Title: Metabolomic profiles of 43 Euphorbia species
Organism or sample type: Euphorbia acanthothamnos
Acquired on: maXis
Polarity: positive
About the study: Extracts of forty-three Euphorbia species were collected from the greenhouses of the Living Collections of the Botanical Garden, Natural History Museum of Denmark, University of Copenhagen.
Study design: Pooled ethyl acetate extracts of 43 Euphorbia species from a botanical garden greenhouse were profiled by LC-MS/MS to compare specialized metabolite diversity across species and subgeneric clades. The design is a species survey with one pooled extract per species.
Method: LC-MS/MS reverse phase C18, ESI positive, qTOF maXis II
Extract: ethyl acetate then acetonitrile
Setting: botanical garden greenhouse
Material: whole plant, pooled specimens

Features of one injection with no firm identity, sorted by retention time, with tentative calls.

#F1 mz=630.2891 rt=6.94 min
mz 105.032 intensity 2271 (C7H5O+),
mz 123.079 intensity 3750 (C8H11O+),
mz 143.084 intensity 1268 (C11H11+),
mz 165.089 intensity 2386 (C10H13O2+),
mz 253.120 intensity 1234 (C17H17O2+),
mz 283.168 intensity 4238 (C19H23O2+),
mz 293.150 intensity 3718,
mz 311.161 intensity 10000 (C20H23O3+),
mz 329.174 intensity 1282 (C20H25O4+),
mz 371.183 intensity 5898 (C22H27O5+),
mz 372.189 intensity 1720,
mz 493.217 intensity 3052 (C29H33O7+),
mz 553.241 intensity 6548 (C31H37O9+ loss of C2H7NO2),
mz 554.238 intensity 1539
[M+NH4]+ of C33H40O11; a weak lead is C=C1C(OC(C)=O)C(O)C(=O)C(C)(C)C=CC(C)C(=O)C2(OC(C)=O)CC(C)C(OC(C)=O)C2C1OC(=O)c1ccccc1 or something close to it.

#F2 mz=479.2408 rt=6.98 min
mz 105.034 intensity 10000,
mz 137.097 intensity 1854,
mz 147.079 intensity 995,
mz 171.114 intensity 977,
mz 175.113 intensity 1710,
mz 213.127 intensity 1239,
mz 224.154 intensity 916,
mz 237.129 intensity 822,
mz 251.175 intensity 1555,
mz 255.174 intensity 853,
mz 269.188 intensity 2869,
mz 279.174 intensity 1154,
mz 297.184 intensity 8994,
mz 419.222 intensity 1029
Best ion formula, uncertain: C29H35O6+. Another ion of the same compound would help confirm this.

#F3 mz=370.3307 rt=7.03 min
mz 81.071 intensity 1899,
mz 95.085 intensity 2267 (C7H11+),
mz 109.101 intensity 2258 (C8H13+),
mz 123.115 intensity 1776 (C9H15+),
mz 127.110 intensity 2234 (C8H15O+),
mz 212.200 intensity 1866 (C13H26NO+),
mz 228.193 intensity 2389,
mz 242.210 intensity 1630 (C14H28NO2+),
mz 299.273 intensity 1318,
mz 317.282 intensity 1941 (C22H37O+ loss of 2 H2O + NH3),
mz 334.308 intensity 1195 (C22H40NO+ loss of 2 H2O),
mz 335.293 intensity 10000 (C22H39O2+ loss of H2O + NH3),
mz 336.296 intensity 1858,
mz 352.321 intensity 2913
Likely formula C22H43NO3 ([M+H]+, ion C22H44NO3+).

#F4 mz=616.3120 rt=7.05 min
mz 161.132 intensity 1225,
mz 209.132 intensity 1644 (C16H17+),
mz 227.142 intensity 922 (C16H19O+),
mz 251.178 intensity 1744 (C19H23+),
mz 255.172 intensity 1388 (C18H23O+),
mz 269.189 intensity 3623 (C19H25O+),
mz 279.173 intensity 3477 (C20H23O+),
mz 297.184 intensity 10000 (C20H25O2+),
mz 298.188 intensity 1351,
mz 315.194 intensity 1749 (C20H27O3+),
mz 329.208 intensity 890 (C21H29O3+),
mz 357.205 intensity 6865 (C22H29O4+),
mz 358.209 intensity 1048,
mz 417.226 intensity 2260 (C24H33O6+)
Likely formula C33H42O10 ([M+NH4]+, ion C33H46NO10+).

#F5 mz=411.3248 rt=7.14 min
mz 147.116 intensity 327 (C11H15+),
mz 159.117 intensity 398 (C12H15+),
mz 161.131 intensity 221,
mz 173.131 intensity 516 (C13H17+),
mz 177.128 intensity 516,
mz 187.146 intensity 740 (C14H19+),
mz 189.165 intensity 232,
mz 191.142 intensity 257 (C13H19O+),
mz 203.142 intensity 284 (C14H19O+),
mz 205.157 intensity 786 (C14H21O+),
mz 219.171 intensity 224,
mz 393.314 intensity 2021 (C28H41O+ loss of H2O),
mz 394.316 intensity 371,
mz 411.324 intensity 10000 (precursor)
Likely formula C28H42O2 ([M+H]+, ion C28H43O2+).

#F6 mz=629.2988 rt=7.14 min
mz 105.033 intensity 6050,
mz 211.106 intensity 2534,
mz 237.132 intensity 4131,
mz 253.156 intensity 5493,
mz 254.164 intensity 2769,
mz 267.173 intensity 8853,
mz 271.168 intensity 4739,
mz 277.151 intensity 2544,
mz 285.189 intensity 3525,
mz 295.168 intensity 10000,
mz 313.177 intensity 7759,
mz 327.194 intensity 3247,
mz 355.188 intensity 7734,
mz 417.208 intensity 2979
Formula: undetermined. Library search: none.

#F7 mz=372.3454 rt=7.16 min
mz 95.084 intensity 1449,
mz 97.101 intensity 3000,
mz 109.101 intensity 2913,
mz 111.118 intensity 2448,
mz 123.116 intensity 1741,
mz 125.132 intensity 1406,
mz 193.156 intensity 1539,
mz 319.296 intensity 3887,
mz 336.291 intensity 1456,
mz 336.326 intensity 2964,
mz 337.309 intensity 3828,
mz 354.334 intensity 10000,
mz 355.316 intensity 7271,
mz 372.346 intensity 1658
Losses from the precursor: NH3 to 355.316, H2O to 354.334. Small ions: 125.132 C9H17+, 123.116 C9H15+, 109.101 C8H13+, 97.101 C7H13+. Formula: undetermined. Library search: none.

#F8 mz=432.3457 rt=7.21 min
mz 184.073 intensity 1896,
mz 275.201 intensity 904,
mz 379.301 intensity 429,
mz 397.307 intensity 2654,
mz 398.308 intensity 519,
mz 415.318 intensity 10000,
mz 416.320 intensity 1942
Losses from the precursor: NH3 to 415.318, H2O + NH3 to 397.307. Candidate ion formulas, none certain: C27H46NO3+ (39% of fragment height). If C27H46NO3+: peaks explained: 415.318 C27H43O3+, 397.307 C27H41O2+. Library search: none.

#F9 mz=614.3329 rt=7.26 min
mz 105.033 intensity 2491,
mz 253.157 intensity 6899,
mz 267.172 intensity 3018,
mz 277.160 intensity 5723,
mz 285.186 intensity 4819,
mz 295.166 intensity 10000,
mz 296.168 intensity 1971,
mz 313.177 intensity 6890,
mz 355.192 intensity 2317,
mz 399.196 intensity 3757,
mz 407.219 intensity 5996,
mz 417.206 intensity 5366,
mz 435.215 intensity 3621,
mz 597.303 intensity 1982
Best ion formula, uncertain: C34H48NO9+. Another ion of the same compound would help confirm this.

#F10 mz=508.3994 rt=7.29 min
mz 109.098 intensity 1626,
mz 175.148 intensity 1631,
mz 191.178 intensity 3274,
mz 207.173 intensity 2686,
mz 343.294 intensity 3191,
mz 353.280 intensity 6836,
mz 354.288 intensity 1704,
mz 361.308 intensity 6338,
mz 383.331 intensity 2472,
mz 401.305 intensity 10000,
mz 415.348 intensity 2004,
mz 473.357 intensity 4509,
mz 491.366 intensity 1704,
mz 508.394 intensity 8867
Best ion formula, uncertain: C30H54NO5+.

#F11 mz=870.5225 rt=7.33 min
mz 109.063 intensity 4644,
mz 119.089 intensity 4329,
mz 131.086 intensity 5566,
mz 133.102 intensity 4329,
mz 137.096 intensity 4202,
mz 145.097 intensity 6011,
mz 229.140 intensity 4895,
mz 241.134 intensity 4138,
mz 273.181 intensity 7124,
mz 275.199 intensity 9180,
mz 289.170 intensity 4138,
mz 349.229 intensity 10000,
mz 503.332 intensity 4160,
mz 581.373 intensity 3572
Formula: undetermined. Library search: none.

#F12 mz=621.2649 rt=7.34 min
mz 148.081 intensity 212,
mz 174.130 intensity 201,
mz 184.070 intensity 396,
mz 195.113 intensity 333,
mz 209.129 intensity 216,
mz 255.159 intensity 474,
mz 439.210 intensity 1127 (C26H31O6+),
mz 440.212 intensity 223,
mz 499.232 intensity 1726 (C28H35O8+),
mz 500.258 intensity 281,
mz 501.216 intensity 199,
mz 561.247 intensity 647,
mz 561.947 intensity 199,
mz 621.264 intensity 10000 (precursor)
Best ion formula, uncertain: C33H42NaO10+.
Structure candidates for C33H42O10 [M+Na]+, most likely first: CC(=O)OC1C(C)C(OC(=O)c2ccccc2)C2C(OC(C)=O)C3(C)CC4C(=O)C(C)(C)CC4C3(C)C(OC(C)=O)C12O: 9%; C=CC1OC2C3=C(C)C(O)CC(O)(C(OC(=O)c4ccccc4)C4C5(OC(C)=O)COC5CC(OC)C4(C)C2O1)C3(C)C: 4%; CC(=O)OCC12C(OC(=O)c3ccccc3)CCC3C1C(C)(OC3(C)C)C(=O)C1CC(C)C(OC(C)=O)C1C2OC(C)=O (in silico): 3%; C=C1C(O)CC(OC(C)=O)C2(C)C1CC1(C(C)(C)O)CC(OC(C)=O)C(C)=C1C(OC(=O)c1ccccc1)C2OC(C)=O: 3%; something else: 81%

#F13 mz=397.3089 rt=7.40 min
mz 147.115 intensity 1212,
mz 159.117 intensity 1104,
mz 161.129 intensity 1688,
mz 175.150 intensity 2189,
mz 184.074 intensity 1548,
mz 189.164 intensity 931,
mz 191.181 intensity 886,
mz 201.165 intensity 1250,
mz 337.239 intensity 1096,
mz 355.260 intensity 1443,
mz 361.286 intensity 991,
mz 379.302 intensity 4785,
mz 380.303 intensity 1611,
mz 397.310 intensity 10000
Losses from the precursor: 2 H2O to 361.286, C3H6 to 355.260. Small ions: 147.115 C11H15+. Formula: undetermined. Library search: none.

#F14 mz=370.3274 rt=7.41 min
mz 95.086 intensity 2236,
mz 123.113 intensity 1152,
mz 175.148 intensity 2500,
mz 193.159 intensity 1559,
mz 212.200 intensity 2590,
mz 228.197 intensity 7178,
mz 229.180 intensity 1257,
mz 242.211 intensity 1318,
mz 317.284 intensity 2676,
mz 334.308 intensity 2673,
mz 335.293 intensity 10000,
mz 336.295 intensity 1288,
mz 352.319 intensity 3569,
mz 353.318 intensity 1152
Small ions: 95.086 C7H11+. Formula: undetermined. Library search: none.

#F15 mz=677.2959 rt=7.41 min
mz 105.034 intensity 9121 (C7H5O+),
mz 253.158 intensity 6792 (C18H21O+),
mz 267.173 intensity 6094 (C19H23O+),
mz 271.168 intensity 3230 (C18H23O2+),
mz 277.157 intensity 2289 (C20H21O+),
mz 285.183 intensity 3206 (C19H25O2+),
mz 295.169 intensity 10000,
mz 313.180 intensity 8228,
mz 327.194 intensity 1844 (C21H27O3+),
mz 355.189 intensity 2651 (C22H27O4+),
mz 417.205 intensity 4980 (C27H29O4+),
mz 435.215 intensity 2456 (C27H31O5+),
mz 449.231 intensity 1621 (C28H33O5+),
mz 477.225 intensity 1694 (C29H33O6+)
Likely formula C38H44O11 ([M+H]+, ion C38H45O11+).
